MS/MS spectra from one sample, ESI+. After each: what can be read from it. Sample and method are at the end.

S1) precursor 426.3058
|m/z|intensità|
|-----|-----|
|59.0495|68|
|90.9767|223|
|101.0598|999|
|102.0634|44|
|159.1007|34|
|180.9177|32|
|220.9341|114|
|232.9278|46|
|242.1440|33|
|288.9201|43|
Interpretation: C20H44NO8+; most likely C20H40O8 as [M+NH4]+. No structure assigned. A better scan would help confirm this. Estimated probability 0.85. RT = 3.2 min.
Chance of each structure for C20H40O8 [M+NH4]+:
- CC(=O)OCC(C)OCC(C)OCC(C)OCC(C)OCC(C)OCC(C)O (in silico): 0.10
- CC(=O)OC(C)COC(C)COC(C)COC(C)COC(C)COC(C)CO (in silico): 0.03
- none of these: 0.87
Annotated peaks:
- m/z 59.0495 C3H7O+
- m/z 101.0598 C5H9O2+

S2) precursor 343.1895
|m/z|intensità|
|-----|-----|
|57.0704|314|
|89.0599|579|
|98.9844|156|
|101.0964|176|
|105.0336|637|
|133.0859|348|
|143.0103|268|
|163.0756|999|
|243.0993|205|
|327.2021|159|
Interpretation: Small ions: 89.0599 C4H9O2+, 57.0704 C4H9+. Often a marker: 89.0599 (polyethylene glycol unit); isomers are possible. Candidate ion formulas, none certain: C14H32O7P+ 0.09. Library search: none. RT = 3.2 min

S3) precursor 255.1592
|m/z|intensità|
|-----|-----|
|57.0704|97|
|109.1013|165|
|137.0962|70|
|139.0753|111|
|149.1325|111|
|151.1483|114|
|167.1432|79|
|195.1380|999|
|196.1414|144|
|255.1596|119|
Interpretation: C14H23O4+; most likely C14H22O4 as [M+H]+. No structure assigned. Estimated probability 0.90. RT = 3.2 min.
Annotated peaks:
- m/z 57.0704 C4H9+ (C10H14O4 lost)
- m/z 109.1013 C8H13+ (C6H10O4 lost)
- m/z 137.0962 C9H13O+ (C5H10O3 lost)
- m/z 139.0753 C8H11O2+ (C6H12O2 lost)
- m/z 149.1325 C11H17+ (C3H6O4 lost)
- m/z 151.1483 C11H19+ (C3H4O4 lost)
- m/z 167.1432 C11H19O+ (C3H4O3 lost)
- m/z 195.1380 C12H19O2+ (C2H4O2 lost)
- m/z 255.1596 C14H23O4+ precursor

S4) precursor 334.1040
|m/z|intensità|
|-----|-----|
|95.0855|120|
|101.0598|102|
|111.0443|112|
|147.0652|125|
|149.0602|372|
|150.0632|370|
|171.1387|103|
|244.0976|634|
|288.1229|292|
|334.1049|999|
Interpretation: Small ions: 171.1387 C10H19O2+, 95.0855 C7H11+. Candidate ion formulas, none certain: C15H16N3O6+ 0.38. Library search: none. RT = 3.3 min

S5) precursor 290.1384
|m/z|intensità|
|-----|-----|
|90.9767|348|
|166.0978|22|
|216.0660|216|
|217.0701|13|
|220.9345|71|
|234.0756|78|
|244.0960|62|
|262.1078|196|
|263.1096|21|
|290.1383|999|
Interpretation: C16H20NO4+; most likely C16H19NO4 as [M+H]+. No structure assigned. Estimated probability 0.85. RT = 3.3 min.
Annotated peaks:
- m/z 216.0660 C12H10NO3+ (C4H10O lost)
- m/z 234.0756 C12H12NO4+ (C4H8 lost)
- m/z 244.0960 C14H14NO3+ (C2H6O lost)
- m/z 262.1078 C14H16NO4+ (C2H4 lost)
- m/z 290.1383 C16H20NO4+ precursor

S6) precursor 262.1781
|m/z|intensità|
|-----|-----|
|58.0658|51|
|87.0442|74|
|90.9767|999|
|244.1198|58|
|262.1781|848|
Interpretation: Ion formula C14H25NNaO2+; adduct and structure open. This ion alone may not settle the call. RT = 3.3 min

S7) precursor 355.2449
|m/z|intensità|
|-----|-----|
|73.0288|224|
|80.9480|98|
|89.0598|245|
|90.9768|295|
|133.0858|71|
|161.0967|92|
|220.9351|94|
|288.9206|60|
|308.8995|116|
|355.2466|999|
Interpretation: Ion formula C18H36NaO5+; adduct and structure open. This ion alone may not settle the call. RT = 3.3 min

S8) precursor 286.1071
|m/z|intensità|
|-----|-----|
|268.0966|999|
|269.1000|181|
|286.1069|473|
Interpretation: [M+H]+ of C16H15NO4, probably Coumarin 343, O=C(O)c1cc2cc3c4c(c2oc1=O)CCCN4CCC3. Estimated probability 0.82. RT = 3.3 min.
Chance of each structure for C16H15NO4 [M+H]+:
- Coumarin 343, O=C(O)c1cc2cc3c4c(c2oc1=O)CCCN4CCC3: 0.82
- none of these: 0.18
Annotated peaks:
- m/z 268.0966 C16H14NO3+ (H2O lost)
- m/z 286.1069 C16H16NO4+ precursor

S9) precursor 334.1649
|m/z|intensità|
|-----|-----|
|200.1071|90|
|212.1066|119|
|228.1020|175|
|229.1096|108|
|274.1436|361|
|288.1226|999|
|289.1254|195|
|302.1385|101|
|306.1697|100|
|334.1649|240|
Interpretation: C18H24NO5+; most likely C18H23NO5 as [M+H]+. No structure assigned. Estimated probability 0.88. RT = 3.3 min.
Annotated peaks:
- m/z 200.1071 C13H14NO+ (C5H10O4 lost)
- m/z 212.1066 C14H14NO+ (C4H10O4 lost)
- m/z 228.1020 C14H14NO2+ (C4H10O3 lost)
- m/z 229.1096 C14H15NO2+•
- m/z 274.1436 C16H20NO3+ (C2H4O2 lost)
- m/z 288.1226 C16H18NO4+ (C2H6O lost)
- m/z 302.1385 C17H20NO4+ (CH4O lost)
- m/z 306.1697 C17H24NO4+ (CO lost)
- m/z 334.1649 C18H24NO5+ precursor

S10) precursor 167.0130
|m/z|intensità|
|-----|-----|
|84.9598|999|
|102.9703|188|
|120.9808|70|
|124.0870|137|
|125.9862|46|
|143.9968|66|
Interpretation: Reads as calcium adduct ion (CaC5H7N2O2+). Estimated probability 0.89. RT = 3.3 min

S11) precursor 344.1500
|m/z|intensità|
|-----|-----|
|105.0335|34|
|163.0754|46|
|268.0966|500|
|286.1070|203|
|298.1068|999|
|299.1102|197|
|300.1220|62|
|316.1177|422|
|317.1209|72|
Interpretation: C19H22NO5+; most likely C19H21NO5 as [M+H]+. No structure assigned. Estimated probability 0.85. RT = 3.3 min.
Annotated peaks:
- m/z 163.0754 C10H11O2+ (C9H11NO3 lost)
- m/z 268.0966 C16H14NO3+ (C3H8O2 lost)
- m/z 286.1070 C16H16NO4+ (C3H6O lost)
- m/z 298.1068 C17H16NO4+ (C2H6O lost)
- m/z 300.1220 C17H18NO4+ (C2H4O lost)
- m/z 316.1177 C17H18NO5+ (C2H4 lost)

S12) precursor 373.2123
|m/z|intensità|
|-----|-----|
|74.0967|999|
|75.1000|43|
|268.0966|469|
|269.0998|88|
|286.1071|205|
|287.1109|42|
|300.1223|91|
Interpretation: Small ions: 74.0967 C4H12N+. Candidate ion formulas, none certain: C21H29N2O4+ 0.38. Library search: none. RT = 3.3 min

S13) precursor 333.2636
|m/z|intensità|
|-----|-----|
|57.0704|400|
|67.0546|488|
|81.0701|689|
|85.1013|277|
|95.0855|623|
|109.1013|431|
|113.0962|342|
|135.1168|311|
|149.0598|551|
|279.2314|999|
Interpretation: Tentatively 9,10,11-trihydroxyoctadecanoic acid, CCCCCCCC(O)C(O)C(O)CCCCCCCC(=O)O or a related isomer (C18H36O5, [M+H]+). Likely class: Fatty Acyls. Estimated probability 0.66. RT = 3.3 min.
Chance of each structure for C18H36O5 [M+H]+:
- 9,10,11-trihydroxyoctadecanoic acid, CCCCCCCC(O)C(O)C(O)CCCCCCCC(=O)O: 0.12
- Isophloionolic acid, O=C(O)CCCCCCCC(O)C(O)CCCCCCCCO: 0.05
- 9,10,12-trihydroxyoctadecanoic acid, CCCCCCC(O)CC(O)C(O)CCCCCCCC(=O)O: 0.03
- none of these: 0.80
Annotated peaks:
- m/z 57.0704 C4H9+
- m/z 67.0546 C5H7+
- m/z 81.0701 C6H9+
- m/z 85.1013 C6H13+
- m/z 95.0855 C7H11+
- m/z 109.1013 C8H13+
- m/z 113.0962 C7H13O+
- m/z 135.1168 C10H15+ (C8H22O5 lost)
- m/z 279.2314 C18H31O2+ (3 H2O lost)

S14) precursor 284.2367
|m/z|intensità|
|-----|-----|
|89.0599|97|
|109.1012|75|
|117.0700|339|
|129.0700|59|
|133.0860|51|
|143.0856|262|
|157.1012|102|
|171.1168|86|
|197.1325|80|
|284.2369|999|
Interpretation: C20H30N+; most likely C20H29N as [M+H]+. No structure assigned. Estimated probability 0.89. RT = 3.4 min.
Chance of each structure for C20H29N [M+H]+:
- CN(C)CCC=C1c2ccccc2CCC2CCCCC12: 0.28
- none of these: 0.72
Annotated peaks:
- m/z 109.1012 C8H13+ (C12H17N lost)
- m/z 117.0700 C9H9+ (C11H21N lost)
- m/z 129.0700 C10H9+ (C10H21N lost)
- m/z 143.0856 C11H11+ (C9H19N lost)
- m/z 157.1012 C12H13+ (C8H17N lost)
- m/z 171.1168 C13H15+ (C7H15N lost)
- m/z 197.1325 C15H17+ (C5H13N lost)
- m/z 284.2369 C20H30N+ precursor

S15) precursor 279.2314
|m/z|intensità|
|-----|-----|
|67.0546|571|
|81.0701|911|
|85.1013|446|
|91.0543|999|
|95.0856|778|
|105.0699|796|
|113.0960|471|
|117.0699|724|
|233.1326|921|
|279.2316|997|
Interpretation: Small ions: 105.0699 C8H9+, 95.0856 C7H11+, 91.0543 C7H7+, 85.1013 C6H13+, 81.0701 C6H9+, 67.0546 C5H7+. Often a marker: 91.0543 (benzyl or tropylium); isomers are possible. Formula: undetermined. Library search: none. RT = 3.4 min

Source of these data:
Sample origin: Homo sapiens
Mass spectrometer: Q Exactive
Sample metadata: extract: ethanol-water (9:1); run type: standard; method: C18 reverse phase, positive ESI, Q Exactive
